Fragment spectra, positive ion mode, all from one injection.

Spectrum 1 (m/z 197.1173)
179.1066; 100 [C11H15O2+ (loss of H2O)]
197.1163; 68 [C11H17O3+ precursor]
137.0961; 43 [C9H13O+ (loss of C2H4O2)]
135.1169; 38 [C10H15+ (loss of CH2O3)]
133.1013; 37
139.0753; 36 [C8H11O2+ (loss of C3H6O)]
123.0805; 36
95.0856; 34 [C7H11+]
107.0855; 32 [C8H11+ (loss of C3H6O3)]
161.0961; 31 [C11H13O+ (loss of 2 H2O)]
What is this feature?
Likely Loliolide, CC1(C)CC(O)CC2(C)OC(=O)C=C12 or a close isomer (C11H16O3, [M+H]+). Confidence 0.77. tR 14.0 min.
Candidates for C11H16O3 [M+H]+, with the chance of each: 0.40 Loliolide, CC1(C)CC(O)CC2(C)OC(=O)C=C12; 0.60 not listed

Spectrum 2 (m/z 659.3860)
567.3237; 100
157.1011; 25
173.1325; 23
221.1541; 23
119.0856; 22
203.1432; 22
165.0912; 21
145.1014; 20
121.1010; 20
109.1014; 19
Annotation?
Formula candidates: C41H56O5P+, score 0.22; C31H55N4O11+, score 0.09. Small ions: 173.1325 C13H17+, 165.0912 C10H13O2+, 157.1011 C12H13+, 145.1014 C11H13+, 119.0856 C9H11+, 109.1014 C8H13+. tR 11.9 min.

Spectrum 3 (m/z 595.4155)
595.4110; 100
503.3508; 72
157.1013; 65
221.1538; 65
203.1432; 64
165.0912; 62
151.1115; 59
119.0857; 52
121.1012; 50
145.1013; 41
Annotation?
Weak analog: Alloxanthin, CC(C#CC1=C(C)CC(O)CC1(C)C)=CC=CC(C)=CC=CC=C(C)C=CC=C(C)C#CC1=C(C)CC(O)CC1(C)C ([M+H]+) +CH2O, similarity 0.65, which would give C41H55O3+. Formula candidates: C41H55O3+, score 0.71. If right, neutral C41H54O3, [M+H]+. Under C41H55O3+: main product ions: 503.3508 C34H47O3+, 221.1538 C14H21O2+, 203.1432 C14H19O+, 165.0912 C10H13O2+, 157.1013 C12H13+, 151.1115 C10H15O+, 145.1013 C11H13+, 119.0857 C9H11+. tR 12.3 min.

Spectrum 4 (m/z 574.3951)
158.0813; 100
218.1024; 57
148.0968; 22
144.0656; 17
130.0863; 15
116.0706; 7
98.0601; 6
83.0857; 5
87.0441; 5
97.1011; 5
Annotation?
Formula candidates: C30H56NO9+, score 0.82. Under C30H56NO9+: fragment formulas: 218.1024 C9H16NO5+, 158.0813 C7H12NO3+, 97.1011 C7H13+, 87.0441 C4H7O2+, 83.0857 C6H11+. tR 11.7 min.

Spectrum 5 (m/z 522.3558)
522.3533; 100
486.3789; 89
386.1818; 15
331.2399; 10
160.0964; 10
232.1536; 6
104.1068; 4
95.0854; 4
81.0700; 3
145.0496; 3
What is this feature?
Mass differences fit HCl to 486.3789. Small ions: 160.0964 C7H14NO3+. tR 12.5 min.

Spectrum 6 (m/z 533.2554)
533.2543; 100 [C33H33N4O3+ precursor]
515.2439; 71 [C33H31N4O2+ (loss of H2O)]
500.2204; 11 [C32H28N4O2+•]
505.2609; 5 [C32H33N4O2+ (loss of CO)]
487.2504; 3 [C32H31N4O+ (loss of CH2O2)]
471.2548; 3 [C32H31N4+ (loss of CH2O3)]
485.1966; 2
486.2034; 2
471.1822; 2
What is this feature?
Ion C33H33N4O3+, likely [M+H]+ of C33H32N4O3; structure open. Confidence 0.81. tR 11.4 min.

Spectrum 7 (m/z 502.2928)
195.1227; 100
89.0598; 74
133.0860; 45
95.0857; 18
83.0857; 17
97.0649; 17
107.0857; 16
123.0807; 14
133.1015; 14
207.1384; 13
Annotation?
Formula candidates: C25H45NO7P+, score 0.69. If right, neutral C25H44NO7P, [M+H]+. Under C25H45NO7P+: assigned ions: 207.1384 C13H19O2+, 107.0857 C8H11+, 97.0649 C6H9O+, 95.0857 C7H11+, 83.0857 C6H11+. tR 11.3 min.

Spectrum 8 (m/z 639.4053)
149.0962; 100 [C10H13O+]
215.1432; 38 [C15H19O+]
639.4063; 16 [C42H55O5+ precursor]
121.1013; 16
223.1120; 14 [C16H15O+]
281.1895; 11 [C20H25O+]
250.0745; 9
547.3405; 9 [C35H47O5+ (loss of C7H8)]
203.1434; 8 [C14H19O+]
185.0960; 7 [C13H13O+]
Identity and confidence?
Best ion formula, uncertain: C42H55O5+. Confidence 0.58. tR 11.8 min.

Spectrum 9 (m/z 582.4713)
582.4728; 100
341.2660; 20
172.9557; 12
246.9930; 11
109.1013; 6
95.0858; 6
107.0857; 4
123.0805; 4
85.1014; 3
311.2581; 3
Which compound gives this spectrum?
Small ions: 109.1013 C8H13+, 107.0857 C8H11+, 95.0858 C7H11+, 85.1014 C6H13+. tR 12.1 min.

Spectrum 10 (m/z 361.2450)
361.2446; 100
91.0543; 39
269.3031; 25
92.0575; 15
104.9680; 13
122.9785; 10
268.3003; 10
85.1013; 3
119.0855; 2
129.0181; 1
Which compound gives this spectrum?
Small ions: 119.0855 C9H11+, 91.0543 C7H7+, 85.1013 C6H13+. Possible markers: 91.0543 (benzyl or tropylium). tR 12.2 min.

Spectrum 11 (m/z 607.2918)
607.2914; 100 [C36H39N4O5+ precursor]
533.2549; 27 [C33H33N4O3+ (loss of C3H6O2)]
505.2608; 12 [C32H33N4O2+]
89.0598; 7
473.2316; 5 [C30H33O5+]
447.2158; 4 [C28H31O5+]
109.1008; 4 [C8H13+]
95.0856; 4 [C7H11+]
109.0650; 4 [C7H9O+]
111.0806; 4 [C7H11O+]
What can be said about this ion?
Ion C36H39N4O5+, likely [M+H]+ of C36H38N4O5; structure open. Class: Tetrapyrroles and derivatives. Confidence 0.83. tR 11.6 min.
Candidates for C36H38N4O5 [M+H]+, with the chance of each: 0.20 C=Cc1c(C)c2cc3[nH]c(c(C)c3C=C)c(=O)c3nc(cc4[nH]c(cc1[nH]2)c(C)c4CCC(=O)OC)C(CCC(=O)OC)=C3C; 0.80 not listed

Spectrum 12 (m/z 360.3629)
119.0856; 100 [C9H11+]
360.3629; 72 [C25H46N+ precursor]
240.2685; 14 [C16H34N+]
91.0543; 9 [C7H7+]
242.2844; 3
Annotation?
Tentatively (4-ethylphenyl)methyl-dimethyl-tetradecylazanium, CCCCCCCCCCCCCC[N+](C)(C)Cc1ccc(CC)cc1 or a related isomer (C25H46N, [M]+). Confidence 0.62. tR 11.7 min.
Candidates for C25H46N [M]+, with the chance of each: 0.62 (4-ethylphenyl)methyl-dimethyl-tetradecylazanium, CCCCCCCCCCCCCC[N+](C)(C)Cc1ccc(CC)cc1; 0.38 not listed

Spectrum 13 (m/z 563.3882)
133.1011; 100
471.3257; 65 [C33H43O2+ (loss of C7H8)]
157.1013; 55 [C12H13+]
173.1323; 49 [C13H17+]
171.1167; 34 [C13H15+]
221.1538; 26 [C14H21O2+]
145.1012; 26 [C11H13+]
563.3804; 26
119.0856; 25 [C9H11+]
165.0908; 23 [C10H13O2+]
What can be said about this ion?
Ion C40H51O2+, likely [M+H]+ of C40H50O2; structure open. Class: Prenol lipids. Confidence 0.80. tR 12.7 min.

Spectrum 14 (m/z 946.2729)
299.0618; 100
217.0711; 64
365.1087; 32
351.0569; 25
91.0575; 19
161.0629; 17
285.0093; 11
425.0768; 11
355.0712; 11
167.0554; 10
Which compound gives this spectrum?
Reads as siloxane background ion. Confidence 0.95. tR 12.4 min.

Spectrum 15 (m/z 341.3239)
97.1012; 100 [C7H13+]
83.0857; 89 [C6H11+]
111.1168; 87 [C8H15+]
85.1013; 42 [C6H13+]
125.1325; 28 [C9H17+]
81.0701; 7 [C6H9+]
95.0856; 5 [C7H11+]
139.1480; 5 [C10H19+]
99.1170; 3
Identity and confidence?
Ion C22H45S+, likely [M+H]+ of C22H44S; structure open. Confidence 0.84. tR 12.6 min.

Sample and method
Source given for the study: environmental samples
Acquired on: Q Exactive
Preparation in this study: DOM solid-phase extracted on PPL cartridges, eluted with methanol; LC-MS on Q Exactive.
This injection: material: seawater dissolved organic matter (PPL extract); setting: water depth 18 m; extract: PPL solid-phase extraction, methanol
Title: DOM - Patagonia Fjord
Tags: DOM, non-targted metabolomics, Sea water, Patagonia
